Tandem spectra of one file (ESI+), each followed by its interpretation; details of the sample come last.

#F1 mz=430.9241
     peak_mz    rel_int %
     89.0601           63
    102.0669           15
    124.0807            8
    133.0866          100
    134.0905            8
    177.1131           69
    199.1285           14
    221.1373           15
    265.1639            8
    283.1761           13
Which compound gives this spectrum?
Low-mass fragments fit 89.0601 C4H9O2+. RT = 3.7 min

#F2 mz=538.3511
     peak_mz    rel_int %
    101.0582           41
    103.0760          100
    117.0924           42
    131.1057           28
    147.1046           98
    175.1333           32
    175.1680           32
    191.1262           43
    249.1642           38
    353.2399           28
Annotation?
Unassigned. RT = 5.6 min

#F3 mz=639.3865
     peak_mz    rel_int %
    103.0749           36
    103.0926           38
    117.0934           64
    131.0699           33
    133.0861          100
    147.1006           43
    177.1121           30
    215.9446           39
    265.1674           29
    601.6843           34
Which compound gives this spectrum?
No confident match or formula. RT = 4.4 min

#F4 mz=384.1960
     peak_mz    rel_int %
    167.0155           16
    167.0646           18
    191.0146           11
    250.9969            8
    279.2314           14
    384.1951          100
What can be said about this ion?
The ion is C24H27NNaO2+. This ion alone may not settle the call. RT = 7.3 min

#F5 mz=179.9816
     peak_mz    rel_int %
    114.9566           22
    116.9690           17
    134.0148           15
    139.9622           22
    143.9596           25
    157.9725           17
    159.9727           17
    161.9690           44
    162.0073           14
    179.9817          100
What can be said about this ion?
Losses from the precursor: 2 H2O to 143.9596. RT = 10.0 min

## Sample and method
Organism or sample type: Homo sapiens
Acquired on: maXis
Run details: extract: ethanol-water 1:1; clinical group: healthy; material: facial skin swab; method: C18 reverse phase, ESI positive, maXis
Dataset: Shiseido skin samples
Tags: skin, beauty products
